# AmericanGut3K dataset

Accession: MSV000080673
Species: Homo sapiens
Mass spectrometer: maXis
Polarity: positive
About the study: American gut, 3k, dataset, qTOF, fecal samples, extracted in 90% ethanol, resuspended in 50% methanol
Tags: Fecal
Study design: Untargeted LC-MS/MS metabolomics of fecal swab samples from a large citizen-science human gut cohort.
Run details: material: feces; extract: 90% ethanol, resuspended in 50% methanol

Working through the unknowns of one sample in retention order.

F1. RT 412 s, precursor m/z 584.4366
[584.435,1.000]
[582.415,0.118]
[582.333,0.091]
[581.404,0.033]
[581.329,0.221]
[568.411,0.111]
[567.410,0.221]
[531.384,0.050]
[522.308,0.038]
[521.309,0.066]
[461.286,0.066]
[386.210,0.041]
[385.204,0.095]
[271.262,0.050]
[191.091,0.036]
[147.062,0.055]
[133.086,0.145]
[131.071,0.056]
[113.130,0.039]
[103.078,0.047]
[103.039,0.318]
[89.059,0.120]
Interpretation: Tentatively CCCCCCCCCCCCCOCCOCCOCCOCCOCCOCCOCCOCC(=O)O or a related isomer (C29H58O10, [M+NH4]+).

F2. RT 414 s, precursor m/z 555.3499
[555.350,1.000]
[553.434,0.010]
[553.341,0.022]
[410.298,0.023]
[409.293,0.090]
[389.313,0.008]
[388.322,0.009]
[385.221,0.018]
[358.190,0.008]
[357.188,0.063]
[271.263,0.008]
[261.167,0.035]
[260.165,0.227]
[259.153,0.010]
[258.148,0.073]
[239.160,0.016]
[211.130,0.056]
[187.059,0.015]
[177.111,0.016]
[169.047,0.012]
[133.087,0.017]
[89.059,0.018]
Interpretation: Ion formula C28H52NaO9+; adduct and structure open.

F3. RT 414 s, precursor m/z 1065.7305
[497.347,0.058] = C28H49O7+
[388.312,0.232]
[387.311,1.000] = C22H43O5+
[369.302,0.093]
[293.121,0.253] = C12H21O8+
[239.091,0.034]
[217.181,0.102]
[200.172,0.055]
[199.169,0.484] = C12H23O2+
[189.148,0.165] = C10H21O3+
[182.164,0.036]
[181.159,0.229] = C12H21O+
[172.142,0.041]
[171.138,0.385] = C10H19O2+
[171.063,0.032]
[163.147,0.151] = C12H19+
[154.132,0.043]
[153.128,0.246] = C10H17O+
[147.064,0.049] = C6H11O4+
[135.116,0.055] = C10H15+
[129.053,0.064]
[111.043,0.081] = C6H7O2+
Interpretation: Tentatively CCCCCCCCCC(CC(=O)OC(CCCCCCC)CC(=O)O)OC1OC(C)C(O)C(O)C1O or a related isomer (C28H52O9, [2M+H]+). Another ion of the same compound would help confirm this. (p = 0.52)

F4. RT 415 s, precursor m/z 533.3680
[531.387,0.908]
[388.313,0.097]
[387.310,0.409] = C22H43O5+
[369.302,0.289]
[351.288,0.043] = C22H39O3+
[218.182,0.059]
[217.180,0.323] = C12H25O3+
[200.173,0.137]
[199.169,1.000] = C12H23O2+
[189.148,0.354] = C10H21O3+
[182.164,0.078]
[181.158,0.553] = C12H21O+
[172.140,0.096]
[171.138,0.848] = C10H19O2+
[163.147,0.348] = C12H19+
[154.131,0.137]
[153.127,0.775] = C10H17O+
[135.116,0.259] = C10H15+
[125.096,0.042] = C8H13O+
[107.086,0.072] = C8H11+
[97.065,0.050] = C6H9O+
[81.069,0.044] = C6H9+
Interpretation: Tentatively CCCCCCCCCC(CC(=O)OC(CCCCCCC)CC(=O)O)OC1OC(C)C(O)C(O)C1O or a related isomer (C28H52O9, [M+H]+). Likely class: Fatty Acyls. (p = 0.52).
Structure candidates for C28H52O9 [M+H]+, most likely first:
  CCCCCCCCCC(CC(=O)OC(CCCCCCC)CC(=O)O)OC1OC(C)C(O)C(O)C1O, p=0.26
  CCCCCCCCCC(CC(=O)O)OC(=O)CC(CCCCCCC)OC1OC(C)C(O)C(O)C1O, p=0.18
  other, p=0.56

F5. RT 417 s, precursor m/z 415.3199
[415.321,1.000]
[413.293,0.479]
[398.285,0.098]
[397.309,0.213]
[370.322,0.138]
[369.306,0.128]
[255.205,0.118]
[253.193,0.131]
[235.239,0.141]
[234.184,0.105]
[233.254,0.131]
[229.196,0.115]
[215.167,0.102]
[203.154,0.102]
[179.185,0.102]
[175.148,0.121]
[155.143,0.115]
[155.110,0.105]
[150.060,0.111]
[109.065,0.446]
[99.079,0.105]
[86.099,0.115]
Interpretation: Ion formula C27H43O3+; adduct and structure open.

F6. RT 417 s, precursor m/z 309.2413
[307.219,0.114]
[278.224,0.200] = C18H30O2+•
[277.216,1.000] = C18H29O2+ (loss of CH4O)
[259.201,0.073]
[249.217,0.109]
[235.169,0.129] = C15H23O2+ (loss of C4H10O)
[193.107,0.084]
[185.124,0.101]
[179.147,0.220]
[165.125,0.084]
[159.112,0.071]
[147.121,0.096]
[139.112,0.089] = C9H15O+
[133.101,0.132] = C10H13+
[130.084,0.073]
[125.084,0.073]
[121.102,0.071] = C9H13+
[121.029,0.104] = C7H5O2+
[119.088,0.073]
[85.103,0.071]
[81.068,0.187]
[81.032,0.139]
Interpretation: Best ion formula, uncertain: C19H33O3+. (p = 0.53)

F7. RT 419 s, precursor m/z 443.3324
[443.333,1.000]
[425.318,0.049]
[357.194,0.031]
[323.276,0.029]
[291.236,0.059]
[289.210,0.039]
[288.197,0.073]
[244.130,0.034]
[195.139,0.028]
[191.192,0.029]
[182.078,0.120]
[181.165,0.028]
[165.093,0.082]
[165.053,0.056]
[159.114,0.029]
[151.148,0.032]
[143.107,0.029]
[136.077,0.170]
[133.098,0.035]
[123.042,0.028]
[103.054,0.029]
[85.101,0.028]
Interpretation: Small ions: 151.148 C11H19+, 143.107 C8H15O2+, 103.054 C8H7+, 85.101 C6H13+.

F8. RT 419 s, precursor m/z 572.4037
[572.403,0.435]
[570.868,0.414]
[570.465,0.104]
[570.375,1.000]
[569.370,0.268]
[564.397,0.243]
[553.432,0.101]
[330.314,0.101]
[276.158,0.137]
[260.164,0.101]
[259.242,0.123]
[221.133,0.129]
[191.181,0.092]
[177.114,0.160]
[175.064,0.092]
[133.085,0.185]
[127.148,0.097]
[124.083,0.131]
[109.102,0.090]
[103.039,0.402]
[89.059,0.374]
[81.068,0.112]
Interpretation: Small ions: 127.148 C9H19+, 89.059 C4H9O2+. Commonly read as 89.059 (polyethylene glycol unit), though other structures fit.

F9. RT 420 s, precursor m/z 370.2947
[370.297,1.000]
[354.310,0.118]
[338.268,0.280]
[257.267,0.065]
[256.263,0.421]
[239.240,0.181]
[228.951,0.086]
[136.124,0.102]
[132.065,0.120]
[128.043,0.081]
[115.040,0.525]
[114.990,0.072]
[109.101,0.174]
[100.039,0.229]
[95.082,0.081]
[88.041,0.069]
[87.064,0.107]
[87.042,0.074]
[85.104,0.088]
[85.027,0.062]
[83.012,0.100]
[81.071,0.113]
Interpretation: Losses from the precursor: CH4O to 338.268. Small ions: 132.065 C5H10NO3+, 109.101 C8H13+, 100.039 C4H6NO2+, 83.012 C4H3O2+.

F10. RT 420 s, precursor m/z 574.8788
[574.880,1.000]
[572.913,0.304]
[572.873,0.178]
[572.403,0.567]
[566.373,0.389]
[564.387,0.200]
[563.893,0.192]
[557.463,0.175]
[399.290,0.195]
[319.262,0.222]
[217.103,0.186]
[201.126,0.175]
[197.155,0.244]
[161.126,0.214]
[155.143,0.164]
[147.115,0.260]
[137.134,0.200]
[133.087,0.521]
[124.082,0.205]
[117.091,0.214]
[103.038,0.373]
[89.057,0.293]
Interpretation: Small ions: 117.091 C6H13O2+.

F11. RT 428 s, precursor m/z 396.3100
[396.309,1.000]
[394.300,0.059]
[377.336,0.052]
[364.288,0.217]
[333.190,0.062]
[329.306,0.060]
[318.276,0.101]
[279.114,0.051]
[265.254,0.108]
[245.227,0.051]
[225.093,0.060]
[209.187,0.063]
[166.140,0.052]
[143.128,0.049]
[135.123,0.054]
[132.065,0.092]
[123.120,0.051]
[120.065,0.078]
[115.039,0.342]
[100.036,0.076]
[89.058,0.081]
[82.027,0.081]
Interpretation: Best ion formula, uncertain: C23H42NO4+.

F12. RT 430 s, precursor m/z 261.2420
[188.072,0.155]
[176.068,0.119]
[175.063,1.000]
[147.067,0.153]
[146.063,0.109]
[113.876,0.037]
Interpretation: Best ion formula, uncertain: C15H33O3+. Another ion of the same compound would help confirm this.

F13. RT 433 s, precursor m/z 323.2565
[321.239,0.097]
[278.220,0.087]
[277.216,1.000] = C18H29O2+ (loss of C2H6O)
[259.208,0.090]
[221.050,0.116]
[217.138,0.116]
[180.147,0.090]
[177.129,0.087]
[165.125,0.113]
[151.146,0.100]
[151.112,0.310] = C10H15O+
[144.088,0.094]
[133.101,0.094] = C10H13+
[125.098,0.145]
[123.119,0.087]
[107.047,0.116]
[105.069,0.094] = C8H9+
[102.047,0.087]
[101.056,0.129]
[99.081,0.455] = C6H11O+
[97.064,0.100] = C6H9O+
[95.049,0.084] = C6H7O+
Interpretation: Best ion formula, uncertain: C20H35O3+. (p = 0.55)

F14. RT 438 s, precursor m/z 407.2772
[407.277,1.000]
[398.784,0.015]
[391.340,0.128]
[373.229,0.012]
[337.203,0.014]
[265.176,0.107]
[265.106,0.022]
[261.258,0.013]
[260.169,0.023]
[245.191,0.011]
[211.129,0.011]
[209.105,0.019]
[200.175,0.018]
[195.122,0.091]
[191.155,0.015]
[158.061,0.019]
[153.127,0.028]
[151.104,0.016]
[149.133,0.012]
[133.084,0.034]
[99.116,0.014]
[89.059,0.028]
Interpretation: Small ions: 153.127 C10H17O+, 149.133 C11H17+, 99.116 C7H15+, 89.059 C4H9O2+. Commonly read as 89.059 (polyethylene glycol unit), though other structures fit.

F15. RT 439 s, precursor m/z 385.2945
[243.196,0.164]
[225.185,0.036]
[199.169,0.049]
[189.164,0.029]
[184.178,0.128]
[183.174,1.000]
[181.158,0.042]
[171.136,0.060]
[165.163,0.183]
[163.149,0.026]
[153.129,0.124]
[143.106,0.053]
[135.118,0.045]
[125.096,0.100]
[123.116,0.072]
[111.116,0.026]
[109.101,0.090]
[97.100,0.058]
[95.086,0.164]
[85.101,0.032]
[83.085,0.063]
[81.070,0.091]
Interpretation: Candidate ion formulas, none certain: C22H41O5+ 0.45. Small ions: 165.163 C12H21+, 143.106 C8H15O2+, 125.096 C8H13O+, 109.101 C8H13+, 81.070 C6H9+.

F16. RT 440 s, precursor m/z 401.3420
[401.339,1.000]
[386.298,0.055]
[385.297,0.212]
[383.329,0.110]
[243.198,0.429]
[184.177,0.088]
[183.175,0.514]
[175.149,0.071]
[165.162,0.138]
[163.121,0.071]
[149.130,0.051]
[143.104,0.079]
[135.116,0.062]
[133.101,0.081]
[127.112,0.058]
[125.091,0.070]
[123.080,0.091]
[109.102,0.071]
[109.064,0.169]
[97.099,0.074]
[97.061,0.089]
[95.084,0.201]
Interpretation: Best ion formula, uncertain: C27H45O2+.

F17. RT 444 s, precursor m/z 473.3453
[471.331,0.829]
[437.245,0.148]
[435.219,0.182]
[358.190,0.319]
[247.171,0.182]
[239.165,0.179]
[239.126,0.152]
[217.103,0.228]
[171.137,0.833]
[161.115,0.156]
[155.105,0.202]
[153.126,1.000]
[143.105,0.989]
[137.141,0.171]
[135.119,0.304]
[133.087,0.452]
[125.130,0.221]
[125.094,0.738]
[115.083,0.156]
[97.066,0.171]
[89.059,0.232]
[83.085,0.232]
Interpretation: Best ion formula, uncertain: C26H49O7+. A better scan would help confirm this.

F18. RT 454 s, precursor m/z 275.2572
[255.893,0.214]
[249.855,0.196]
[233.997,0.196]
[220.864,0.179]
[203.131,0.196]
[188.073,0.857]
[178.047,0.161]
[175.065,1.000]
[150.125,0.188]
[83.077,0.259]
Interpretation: Best ion formula, uncertain: C16H35O3+. Another ion of the same compound would help confirm this.

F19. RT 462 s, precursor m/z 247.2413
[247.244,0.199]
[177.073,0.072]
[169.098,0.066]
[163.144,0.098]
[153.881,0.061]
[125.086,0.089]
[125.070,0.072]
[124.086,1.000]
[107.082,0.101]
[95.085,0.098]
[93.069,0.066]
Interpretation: Best ion formula, uncertain: C18H31+. A better scan would help confirm this. Some main peaks are unassigned, so the spectrum may be mixed.

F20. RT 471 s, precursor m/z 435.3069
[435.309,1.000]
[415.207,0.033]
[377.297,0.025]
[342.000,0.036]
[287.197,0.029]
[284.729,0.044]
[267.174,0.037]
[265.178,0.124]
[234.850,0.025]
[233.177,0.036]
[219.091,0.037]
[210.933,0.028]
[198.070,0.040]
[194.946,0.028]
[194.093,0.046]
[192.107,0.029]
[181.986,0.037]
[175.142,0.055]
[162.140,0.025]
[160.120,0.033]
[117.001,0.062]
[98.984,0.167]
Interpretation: Best ion formula, uncertain: C24H44NaO5+. Another ion of the same compound would help confirm this.

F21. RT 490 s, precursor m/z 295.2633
[295.261,0.138] = precursor
[264.240,0.100]
[263.237,1.000] = C18H31O+ (loss of CH4O)
[245.227,0.487]
[179.179,0.170] = C13H23+
[175.151,0.100]
[168.962,0.094]
[165.165,0.175]
[165.127,0.124] = C11H17O+
[163.149,0.083]
[161.132,0.151] = C12H17+
[151.110,0.124]
[139.116,0.107]
[133.101,0.118] = C10H13+
[127.116,0.083]
[125.098,0.092]
[123.115,0.317]
[109.101,0.194] = C8H13+
[97.101,0.415] = C7H13+
[95.087,0.188]
[83.084,0.114]
[79.052,0.081]
Interpretation: Likely formula C19H34O2 ([M+H]+, ion C19H35O2+). (p = 0.74)

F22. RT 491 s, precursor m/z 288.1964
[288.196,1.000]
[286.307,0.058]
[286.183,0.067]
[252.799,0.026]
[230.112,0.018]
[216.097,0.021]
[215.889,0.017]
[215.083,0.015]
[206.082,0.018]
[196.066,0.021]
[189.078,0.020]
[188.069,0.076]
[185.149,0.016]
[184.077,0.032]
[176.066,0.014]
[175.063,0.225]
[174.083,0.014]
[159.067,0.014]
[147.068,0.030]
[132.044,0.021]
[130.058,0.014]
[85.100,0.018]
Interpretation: Best ion formula, uncertain: C18H26NO2+. A better scan would help confirm this.
